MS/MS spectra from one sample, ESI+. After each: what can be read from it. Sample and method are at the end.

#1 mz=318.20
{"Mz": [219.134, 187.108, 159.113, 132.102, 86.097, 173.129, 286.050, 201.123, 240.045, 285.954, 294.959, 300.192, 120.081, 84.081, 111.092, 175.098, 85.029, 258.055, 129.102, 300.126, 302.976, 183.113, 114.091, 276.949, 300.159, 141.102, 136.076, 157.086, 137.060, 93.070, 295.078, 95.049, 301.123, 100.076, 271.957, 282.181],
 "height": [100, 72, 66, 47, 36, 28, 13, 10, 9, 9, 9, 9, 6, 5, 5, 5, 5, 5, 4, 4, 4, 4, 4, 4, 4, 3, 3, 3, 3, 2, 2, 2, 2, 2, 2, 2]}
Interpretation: Low-mass fragments fit 132.102 C6H14NO2+, 120.081 C8H10N+, 111.092 C6H11N2+, 86.097 C5H12N+, 84.081 C5H10N+. No formula scored well. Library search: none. It comes off at 210 s.

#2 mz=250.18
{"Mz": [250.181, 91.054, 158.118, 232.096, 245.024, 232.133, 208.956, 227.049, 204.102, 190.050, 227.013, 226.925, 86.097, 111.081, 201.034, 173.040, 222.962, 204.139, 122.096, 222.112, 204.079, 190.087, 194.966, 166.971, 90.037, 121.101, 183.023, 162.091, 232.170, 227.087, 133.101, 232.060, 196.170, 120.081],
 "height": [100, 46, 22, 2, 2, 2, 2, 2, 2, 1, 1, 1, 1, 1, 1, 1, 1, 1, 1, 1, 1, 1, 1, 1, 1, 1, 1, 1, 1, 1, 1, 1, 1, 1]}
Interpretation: Low-mass fragments fit 158.118 C8H16NO2+, 91.054 C7H7+. No formula scored well. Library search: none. It comes off at 212 s.

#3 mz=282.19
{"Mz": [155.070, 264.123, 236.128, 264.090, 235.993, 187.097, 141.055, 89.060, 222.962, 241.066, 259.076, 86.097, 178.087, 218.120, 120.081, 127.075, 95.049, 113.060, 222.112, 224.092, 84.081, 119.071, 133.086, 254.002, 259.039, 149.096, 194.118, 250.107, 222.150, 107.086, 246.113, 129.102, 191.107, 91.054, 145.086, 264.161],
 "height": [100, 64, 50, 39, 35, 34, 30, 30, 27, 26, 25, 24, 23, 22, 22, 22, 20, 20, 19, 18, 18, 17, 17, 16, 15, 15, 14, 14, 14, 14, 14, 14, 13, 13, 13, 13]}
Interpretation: Low-mass fragments fit 149.096 C10H13O+, 133.086 C6H13O3+, 129.102 C6H13N2O+, 120.081 C8H10N+, 119.071 C5H11O3+, 107.086 C8H11+, 95.049 C6H7O+, 91.054 C7H7+, 89.060 C4H9O2+, 86.097 C5H12N+, 84.081 C5H10N+. No formula scored well. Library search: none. It comes off at 212 s.

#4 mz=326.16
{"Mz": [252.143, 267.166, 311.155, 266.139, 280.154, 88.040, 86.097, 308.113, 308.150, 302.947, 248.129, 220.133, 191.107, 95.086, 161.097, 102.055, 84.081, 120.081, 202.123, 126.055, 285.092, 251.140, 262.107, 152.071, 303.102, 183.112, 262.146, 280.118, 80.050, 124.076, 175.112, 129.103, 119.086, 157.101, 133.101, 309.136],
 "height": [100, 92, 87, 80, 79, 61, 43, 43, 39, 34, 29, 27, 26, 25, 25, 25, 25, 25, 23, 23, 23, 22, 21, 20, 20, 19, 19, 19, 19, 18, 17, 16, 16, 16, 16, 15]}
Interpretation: Low-mass fragments fit 157.101 C12H13+, 152.071 C8H10NO2+, 133.101 C10H13+, 129.103 C6H13N2O+, 126.055 C6H8NO2+, 124.076 C7H10NO+, 120.081 C8H10N+, 119.086 C9H11+, 102.055 C4H8NO2+, 95.086 C7H11+, 88.040 C3H6NO2+, 86.097 C5H12N+, 84.081 C5H10N+, 80.050 C5H6N+. No formula scored well. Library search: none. It comes off at 213 s.

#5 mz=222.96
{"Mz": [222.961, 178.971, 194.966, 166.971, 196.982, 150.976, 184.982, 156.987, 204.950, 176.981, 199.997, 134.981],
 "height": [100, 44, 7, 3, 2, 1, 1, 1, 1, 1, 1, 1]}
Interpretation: Reads as inorganic or metal-containing ion. It comes off at 213 s.

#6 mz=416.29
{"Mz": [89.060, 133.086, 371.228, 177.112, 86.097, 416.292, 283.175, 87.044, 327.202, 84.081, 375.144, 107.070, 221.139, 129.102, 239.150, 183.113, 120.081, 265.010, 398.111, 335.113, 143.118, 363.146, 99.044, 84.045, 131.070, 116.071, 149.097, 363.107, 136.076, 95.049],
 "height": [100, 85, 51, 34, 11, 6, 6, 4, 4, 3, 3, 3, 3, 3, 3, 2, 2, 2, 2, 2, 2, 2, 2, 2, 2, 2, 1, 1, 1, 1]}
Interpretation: Low-mass fragments fit 133.086 C6H13O3+, 89.060 C4H9O2+, 86.097 C5H12N+. No formula scored well. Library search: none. It comes off at 213 s.

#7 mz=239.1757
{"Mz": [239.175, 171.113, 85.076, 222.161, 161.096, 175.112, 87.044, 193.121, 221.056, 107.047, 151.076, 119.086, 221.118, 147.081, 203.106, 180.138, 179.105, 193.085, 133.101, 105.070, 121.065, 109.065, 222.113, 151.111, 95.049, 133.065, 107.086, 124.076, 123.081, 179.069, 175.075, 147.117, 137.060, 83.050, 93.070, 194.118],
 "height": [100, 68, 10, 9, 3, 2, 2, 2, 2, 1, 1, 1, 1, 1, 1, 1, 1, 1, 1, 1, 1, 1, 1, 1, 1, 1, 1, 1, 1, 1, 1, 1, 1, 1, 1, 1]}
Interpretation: Low-mass fragments fit 171.113 C8H15N2O2+, 85.076 C4H9N2+. No formula scored well. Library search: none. It comes off at 214 s.

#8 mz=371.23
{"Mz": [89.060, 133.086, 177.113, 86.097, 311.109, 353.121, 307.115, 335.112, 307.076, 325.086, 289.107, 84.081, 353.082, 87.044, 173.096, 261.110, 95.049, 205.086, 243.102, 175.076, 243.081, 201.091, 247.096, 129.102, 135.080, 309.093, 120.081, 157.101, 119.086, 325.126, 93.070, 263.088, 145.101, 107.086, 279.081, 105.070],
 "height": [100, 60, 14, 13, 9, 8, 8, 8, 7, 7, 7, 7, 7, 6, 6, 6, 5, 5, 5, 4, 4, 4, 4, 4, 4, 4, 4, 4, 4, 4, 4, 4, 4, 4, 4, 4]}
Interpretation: Low-mass fragments fit 133.086 C6H13O3+, 89.060 C4H9O2+, 87.044 C4H7O2+, 86.097 C5H12N+, 84.081 C5H10N+. No formula scored well. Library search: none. It comes off at 215 s.

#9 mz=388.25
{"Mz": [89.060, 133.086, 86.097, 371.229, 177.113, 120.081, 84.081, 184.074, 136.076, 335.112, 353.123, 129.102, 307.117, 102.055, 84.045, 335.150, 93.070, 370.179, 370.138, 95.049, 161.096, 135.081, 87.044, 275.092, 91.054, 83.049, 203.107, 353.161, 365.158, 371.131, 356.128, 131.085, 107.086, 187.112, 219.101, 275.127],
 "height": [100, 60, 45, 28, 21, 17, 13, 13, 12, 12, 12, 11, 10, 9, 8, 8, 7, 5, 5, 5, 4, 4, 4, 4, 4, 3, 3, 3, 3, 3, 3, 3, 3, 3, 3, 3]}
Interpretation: Low-mass fragments fit 136.076 C8H10NO+, 133.086 C6H13O3+, 129.102 C6H13N2O+, 120.081 C8H10N+, 102.055 C4H8NO2+, 93.070 C7H9+, 89.060 C4H9O2+, 86.097 C5H12N+, 84.081 C5H10N+, 84.045 C4H6NO+. No formula scored well. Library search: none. It comes off at 216 s.

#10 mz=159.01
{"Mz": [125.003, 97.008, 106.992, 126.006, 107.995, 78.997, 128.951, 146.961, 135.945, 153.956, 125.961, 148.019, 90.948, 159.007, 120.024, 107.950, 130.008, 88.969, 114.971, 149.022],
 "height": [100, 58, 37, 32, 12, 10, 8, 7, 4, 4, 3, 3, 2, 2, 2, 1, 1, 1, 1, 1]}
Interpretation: Probably not a sample metabolite as such: calcium adduct ion, CaC6H5N3+. It comes off at 217 s.

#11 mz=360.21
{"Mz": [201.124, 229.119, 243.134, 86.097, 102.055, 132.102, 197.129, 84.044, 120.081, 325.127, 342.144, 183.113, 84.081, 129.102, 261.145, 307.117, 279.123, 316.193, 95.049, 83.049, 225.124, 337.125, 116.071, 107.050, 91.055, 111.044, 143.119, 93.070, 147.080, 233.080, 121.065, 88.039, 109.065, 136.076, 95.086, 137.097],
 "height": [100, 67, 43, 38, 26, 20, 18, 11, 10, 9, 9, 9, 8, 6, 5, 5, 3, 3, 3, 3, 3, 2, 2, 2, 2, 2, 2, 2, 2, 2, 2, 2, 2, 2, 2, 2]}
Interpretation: Low-mass fragments fit 132.102 C6H14NO2+, 129.102 C6H13N2O+, 120.081 C8H10N+, 102.055 C4H8NO2+, 86.097 C5H12N+, 84.081 C5H10N+, 84.044 C4H6NO+. No formula scored well. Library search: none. It comes off at 218 s.

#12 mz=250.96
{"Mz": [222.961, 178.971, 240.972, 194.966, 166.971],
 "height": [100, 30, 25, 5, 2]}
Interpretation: Reads as inorganic or metal-containing ion. It comes off at 219 s.

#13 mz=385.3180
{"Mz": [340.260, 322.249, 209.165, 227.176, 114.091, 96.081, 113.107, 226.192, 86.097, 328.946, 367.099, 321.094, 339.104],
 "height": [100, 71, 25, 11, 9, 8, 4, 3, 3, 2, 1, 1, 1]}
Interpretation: Low-mass fragments fit 114.091 C6H12NO+, 96.081 C6H10N+. No formula scored well. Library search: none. It comes off at 222 s.

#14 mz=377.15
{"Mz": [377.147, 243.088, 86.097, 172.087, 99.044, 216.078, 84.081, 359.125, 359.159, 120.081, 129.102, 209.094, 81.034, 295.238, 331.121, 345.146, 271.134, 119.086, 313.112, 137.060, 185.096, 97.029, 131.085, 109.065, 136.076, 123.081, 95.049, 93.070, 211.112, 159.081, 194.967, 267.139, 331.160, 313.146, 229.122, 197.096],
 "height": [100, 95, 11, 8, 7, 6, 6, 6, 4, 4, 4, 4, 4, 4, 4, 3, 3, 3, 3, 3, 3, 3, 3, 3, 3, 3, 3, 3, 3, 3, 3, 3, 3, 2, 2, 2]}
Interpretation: Low-mass fragments fit 99.044 C5H7O2+, 86.097 C5H12N+, 84.081 C5H10N+. No formula scored well. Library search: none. It comes off at 223 s.

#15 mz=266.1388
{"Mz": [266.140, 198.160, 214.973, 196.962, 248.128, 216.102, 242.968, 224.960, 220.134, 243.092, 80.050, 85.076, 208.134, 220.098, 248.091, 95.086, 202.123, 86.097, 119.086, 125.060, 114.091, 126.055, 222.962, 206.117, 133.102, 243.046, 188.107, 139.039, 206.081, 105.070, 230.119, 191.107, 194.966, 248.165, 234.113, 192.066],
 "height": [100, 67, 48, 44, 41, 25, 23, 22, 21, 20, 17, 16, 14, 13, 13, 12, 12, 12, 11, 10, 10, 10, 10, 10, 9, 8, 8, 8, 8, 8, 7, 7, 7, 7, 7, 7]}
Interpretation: Low-mass fragments fit 139.039 C7H7O3+, 133.102 C10H13+, 126.055 C6H8NO2+, 125.060 C7H9O2+, 119.086 C9H11+, 114.091 C6H12NO+, 105.070 C8H9+, 95.086 C7H11+, 86.097 C5H12N+, 85.076 C4H9N2+, 80.050 C5H6N+. No formula scored well. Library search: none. It comes off at 224 s.

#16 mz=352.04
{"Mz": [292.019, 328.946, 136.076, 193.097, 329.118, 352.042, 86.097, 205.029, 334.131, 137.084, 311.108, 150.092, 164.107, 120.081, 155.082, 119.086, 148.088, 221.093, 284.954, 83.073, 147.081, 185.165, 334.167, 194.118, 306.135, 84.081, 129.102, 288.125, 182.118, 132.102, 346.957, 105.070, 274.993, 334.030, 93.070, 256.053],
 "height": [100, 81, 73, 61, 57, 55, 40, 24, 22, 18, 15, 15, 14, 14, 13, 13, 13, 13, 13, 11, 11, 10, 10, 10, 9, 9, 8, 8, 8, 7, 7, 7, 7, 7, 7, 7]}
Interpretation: Low-mass fragments fit 150.092 C9H12NO+, 136.076 C8H10NO+, 132.102 C6H14NO2+, 129.102 C6H13N2O+, 120.081 C8H10N+, 119.086 C9H11+, 105.070 C8H9+, 93.070 C7H9+, 86.097 C5H12N+, 84.081 C5H10N+. No formula scored well. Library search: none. It comes off at 225 s.

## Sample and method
Study organism: Pseudonitzschia
Instrument: Q-Exactive
Sample metadata: setting: coastal seawater site; extract: unfiltered; material: coastal seawater dissolved organic matter
Project: Pseudonitzschia Metabolomes
Tags: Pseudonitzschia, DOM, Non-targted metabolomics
